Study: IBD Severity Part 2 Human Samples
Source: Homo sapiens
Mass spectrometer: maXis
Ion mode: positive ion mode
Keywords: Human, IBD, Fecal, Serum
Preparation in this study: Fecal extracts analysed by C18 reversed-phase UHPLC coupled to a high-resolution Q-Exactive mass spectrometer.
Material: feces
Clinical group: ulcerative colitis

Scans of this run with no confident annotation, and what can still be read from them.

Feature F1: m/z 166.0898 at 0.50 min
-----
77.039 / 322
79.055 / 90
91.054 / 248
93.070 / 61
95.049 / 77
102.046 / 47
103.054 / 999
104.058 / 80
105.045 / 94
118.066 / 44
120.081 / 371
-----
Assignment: Tentatively Phenylalanine, NC(Cc1ccccc1)C(=O)O or a related isomer (C9H11NO2, [M+H]+). (p = 0.54).
Structure candidates for C9H11NO2 [M+H]+, most likely first: Phenylalanine, NC(Cc1ccccc1)C(=O)O (0.36); not listed (0.64)
Peaks: m/z 77.039 C6H5+ (loss of C3H7NO2); m/z 79.055 C6H7+ (loss of C3H5NO2); m/z 91.054 C7H7+ (loss of C2H5NO2); m/z 93.070 C7H9+ (loss of C2H3NO2); m/z 95.049 C6H7O+ (loss of C3H5NO); m/z 103.054 C8H7+ (loss of CH5NO2); m/z 118.066 C8H8N+ (loss of CH4O2); m/z 120.081 C8H10N+ (loss of CH2O2)

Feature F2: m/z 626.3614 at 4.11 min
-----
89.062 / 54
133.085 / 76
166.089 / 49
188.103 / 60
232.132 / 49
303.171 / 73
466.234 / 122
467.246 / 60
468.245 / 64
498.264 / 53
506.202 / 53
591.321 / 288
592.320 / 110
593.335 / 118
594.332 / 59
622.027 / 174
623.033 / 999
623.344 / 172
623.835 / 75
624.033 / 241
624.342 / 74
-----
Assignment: Ion formula probably C34H49N4O7+. What was isolated is the M+1 isotope of that ion.

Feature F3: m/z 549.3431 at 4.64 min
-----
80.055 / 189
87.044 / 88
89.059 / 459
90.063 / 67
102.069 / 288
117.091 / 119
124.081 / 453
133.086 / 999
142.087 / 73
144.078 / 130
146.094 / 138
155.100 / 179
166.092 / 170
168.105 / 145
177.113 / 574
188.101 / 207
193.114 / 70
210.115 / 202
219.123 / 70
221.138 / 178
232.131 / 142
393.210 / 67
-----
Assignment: Ion formula probably C32H45N4O4+. A better scan would help confirm this. (p = 0.62).
Peaks: m/z 87.044 C4H7O2+; m/z 117.091 C6H13O2+; m/z 142.087 C7H12NO2+; m/z 188.101 C7H14N3O3+; m/z 219.123 C11H15N4O+; m/z 232.131 C14H18NO2+; m/z 393.210 C24H29N2O3+
